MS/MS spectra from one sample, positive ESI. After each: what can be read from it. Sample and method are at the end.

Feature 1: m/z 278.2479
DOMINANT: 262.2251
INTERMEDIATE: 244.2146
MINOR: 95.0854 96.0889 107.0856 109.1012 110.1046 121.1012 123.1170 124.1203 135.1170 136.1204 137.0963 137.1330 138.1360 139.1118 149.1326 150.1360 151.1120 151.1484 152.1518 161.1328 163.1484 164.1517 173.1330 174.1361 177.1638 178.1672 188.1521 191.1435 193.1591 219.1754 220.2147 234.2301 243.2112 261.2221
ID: Best ion formula, uncertain: C18H32NO+. Some main peaks are unassigned, so the spectrum may be mixed. Retention time: 10.8 min.

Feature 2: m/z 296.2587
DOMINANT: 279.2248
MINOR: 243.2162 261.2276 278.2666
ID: The ion is C18H34NO2+. A better scan would help confirm this. Some main peaks are unassigned, so the spectrum may be mixed. Retention time: 11.2 min.

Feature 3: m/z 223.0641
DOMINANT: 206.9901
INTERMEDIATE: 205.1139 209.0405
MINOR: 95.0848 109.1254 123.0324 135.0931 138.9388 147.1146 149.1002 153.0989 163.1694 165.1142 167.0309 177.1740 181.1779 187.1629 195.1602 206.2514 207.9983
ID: Likely siloxane background ion. A better scan would help confirm this. Confidence 0.92. Retention time: 11.2 min.

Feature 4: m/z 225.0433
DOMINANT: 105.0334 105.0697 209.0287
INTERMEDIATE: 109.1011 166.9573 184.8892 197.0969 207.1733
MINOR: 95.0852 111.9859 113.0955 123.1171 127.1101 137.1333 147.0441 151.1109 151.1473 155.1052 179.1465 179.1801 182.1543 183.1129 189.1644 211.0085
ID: Small ions: 105.0697 C8H9+. No confident formula. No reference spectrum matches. Retention time: 11.2 min.

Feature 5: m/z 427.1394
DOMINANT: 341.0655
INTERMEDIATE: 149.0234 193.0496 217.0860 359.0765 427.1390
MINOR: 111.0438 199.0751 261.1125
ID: C23H23O8+; most likely C23H22O8 as [M+H]+. No structure assigned. Confidence 0.80. Retention time: 11.2 min.
Peak formulas, by exact mass: 427.1390 C23H23O8+ precursor; 359.0765 C18H15O8+ (loss of C5H8); 341.0655 C18H13O7+ (loss of C5H10O); 261.1125 C15H17O4+ (loss of C8H6O4); 217.0860 C13H13O3+; 199.0751 C13H11O2+; 193.0496 C10H9O4+; 149.0234 C8H5O3+

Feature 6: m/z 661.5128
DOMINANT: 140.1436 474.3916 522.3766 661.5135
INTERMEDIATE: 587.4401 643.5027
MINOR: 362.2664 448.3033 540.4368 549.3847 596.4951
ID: Neutral losses: H2O to 643.5027. Small ions: 140.1436 C9H18N+. Tentative formulas, best first: C37H70N2NaO6+ (score 0.11, explains 81%). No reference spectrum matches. Retention time: 11.3 min.

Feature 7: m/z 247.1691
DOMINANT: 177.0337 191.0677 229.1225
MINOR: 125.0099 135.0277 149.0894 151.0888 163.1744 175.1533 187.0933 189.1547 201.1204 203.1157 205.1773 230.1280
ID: The ion is C16H23O2+. A better scan would help confirm this. Some main peaks are unassigned, so the spectrum may be mixed. Retention time: 12.1 min.

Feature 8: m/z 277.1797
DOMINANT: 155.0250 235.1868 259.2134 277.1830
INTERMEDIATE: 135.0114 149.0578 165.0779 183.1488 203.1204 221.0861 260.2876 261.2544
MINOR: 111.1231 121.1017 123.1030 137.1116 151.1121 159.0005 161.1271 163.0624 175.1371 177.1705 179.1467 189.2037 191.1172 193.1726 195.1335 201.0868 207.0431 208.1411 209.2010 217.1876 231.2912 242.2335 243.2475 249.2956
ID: Small ions: 151.1121 C10H15O+, 121.1017 C9H13+. No confident formula. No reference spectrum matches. Retention time: 12.2 min.

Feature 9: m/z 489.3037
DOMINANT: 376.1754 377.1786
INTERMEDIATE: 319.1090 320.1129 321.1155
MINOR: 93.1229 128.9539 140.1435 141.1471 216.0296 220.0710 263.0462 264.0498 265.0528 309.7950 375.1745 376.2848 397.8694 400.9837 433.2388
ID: Best ion formula, uncertain: C29H44O4P+. What was isolated is the M+2 isotope of that ion. Retention time: 12.3 min.

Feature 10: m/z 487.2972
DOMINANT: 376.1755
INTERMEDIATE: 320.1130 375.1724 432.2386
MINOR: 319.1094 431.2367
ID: Best ion formula, uncertain: C29H44O4P+. Some main peaks are unassigned, so the spectrum may be mixed. Retention time: 12.4 min.

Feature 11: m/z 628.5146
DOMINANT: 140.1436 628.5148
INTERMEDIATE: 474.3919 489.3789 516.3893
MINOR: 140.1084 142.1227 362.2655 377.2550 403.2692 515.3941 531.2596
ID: Tentative formulas, best first: C36H70NO7+ (score 0.85, explains 88%). If C36H70NO7+: fragments: 516.3893 C28H54NO7+, 515.3941 C29H55O7+, 489.3789 C27H53O7+, 377.2550 C19H37O7+, 142.1227 C8H16NO+, 140.1436 C9H18N+. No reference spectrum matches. Retention time: 12.5 min.

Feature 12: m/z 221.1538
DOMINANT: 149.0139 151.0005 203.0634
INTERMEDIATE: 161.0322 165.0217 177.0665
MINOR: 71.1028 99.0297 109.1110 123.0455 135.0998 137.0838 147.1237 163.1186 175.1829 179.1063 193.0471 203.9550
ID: The ion is C14H21O2+. A better scan would help confirm this. Some main peaks are unassigned, so the spectrum may be mixed. Retention time: 12.7 min.

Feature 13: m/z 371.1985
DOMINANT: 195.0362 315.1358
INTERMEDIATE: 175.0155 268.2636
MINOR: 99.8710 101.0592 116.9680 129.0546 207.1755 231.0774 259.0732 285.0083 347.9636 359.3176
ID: Neutral losses: C4H8 to 315.1358. Tentative formulas, best first: C19H32O5P+ (score 0.24, explains 65%). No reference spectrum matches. Retention time: 12.8 min.

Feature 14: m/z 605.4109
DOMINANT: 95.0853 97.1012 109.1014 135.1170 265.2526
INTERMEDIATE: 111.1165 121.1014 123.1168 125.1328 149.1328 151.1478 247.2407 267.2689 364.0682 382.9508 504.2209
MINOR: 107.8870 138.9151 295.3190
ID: Small ions: 151.1478 C11H19+, 149.1328 C11H17+, 135.1170 C10H15+, 125.1328 C9H17+, 123.1168 C9H15+, 121.1014 C9H13+, 111.1165 C8H15+, 109.1014 C8H13+, 97.1012 C7H13+, 95.0853 C7H11+. No confident formula. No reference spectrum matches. Retention time: 12.9 min.

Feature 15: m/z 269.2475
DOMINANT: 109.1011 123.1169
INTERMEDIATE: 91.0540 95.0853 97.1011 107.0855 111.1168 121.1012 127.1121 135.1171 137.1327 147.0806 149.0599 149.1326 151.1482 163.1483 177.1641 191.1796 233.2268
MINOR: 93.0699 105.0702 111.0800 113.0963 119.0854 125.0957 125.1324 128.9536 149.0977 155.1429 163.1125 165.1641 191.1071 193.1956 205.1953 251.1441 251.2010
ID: C17H33O2+; most likely C17H32O2 as [M+H]+. No structure assigned. Confidence 0.85. Retention time: 13.0 min.
Peak formulas, by exact mass: 233.2268 C17H29+ (loss of 2 H2O); 193.1956 C14H25+ (loss of C3H8O2); 191.1796 C14H23+ (loss of C3H10O2); 165.1641 C12H21+ (loss of C5H12O2); 155.1429 C10H19O+ (loss of C7H14O); 151.1482 C11H19+ (loss of C6H14O2); 137.1327 C10H17+ (loss of C7H16O2); 135.1171 C10H15+ (loss of C7H18O2); 127.1121 C8H15O+ (loss of C9H18O); 125.0957 C8H13O+ (loss of C9H20O); 123.1169 C9H15+ (loss of C8H18O2); 121.1012 C9H13+ (loss of C8H20O2); 119.0854 C9H11+ (loss of C8H22O2); 111.1168 C8H15+ (loss of C9H18O2); 109.1011 C8H13+ (loss of C9H20O2); 107.0855 C8H11+ (loss of C9H22O2); 97.1011 C7H13+ (loss of C10H20O2); 95.0853 C7H11+ (loss of C10H22O2); 93.0699 C7H9+ (loss of C10H24O2); 91.0540 C7H7+ (loss of C10H26O2)

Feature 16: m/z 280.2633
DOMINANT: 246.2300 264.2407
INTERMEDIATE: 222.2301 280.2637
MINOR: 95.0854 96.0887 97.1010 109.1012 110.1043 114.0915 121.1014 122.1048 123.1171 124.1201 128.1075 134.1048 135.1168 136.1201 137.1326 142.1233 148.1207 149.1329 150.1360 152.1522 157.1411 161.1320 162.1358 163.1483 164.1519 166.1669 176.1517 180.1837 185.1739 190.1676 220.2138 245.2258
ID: The ion is C18H34NO+. A better scan would help confirm this. Some main peaks are unassigned, so the spectrum may be mixed. Retention time: 13.0 min.

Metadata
Species: Homo sapiens
Instrument: LTQ Orbitrap Velos
Study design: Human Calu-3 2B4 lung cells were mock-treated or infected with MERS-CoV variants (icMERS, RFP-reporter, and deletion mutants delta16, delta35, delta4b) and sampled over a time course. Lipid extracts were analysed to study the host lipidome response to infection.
Material: Calu-3 2B4 cells
Method: lipidomics, positive mode
Treatment: MERS-CoV delta16 mutant infection
Time: 18 hours
Title: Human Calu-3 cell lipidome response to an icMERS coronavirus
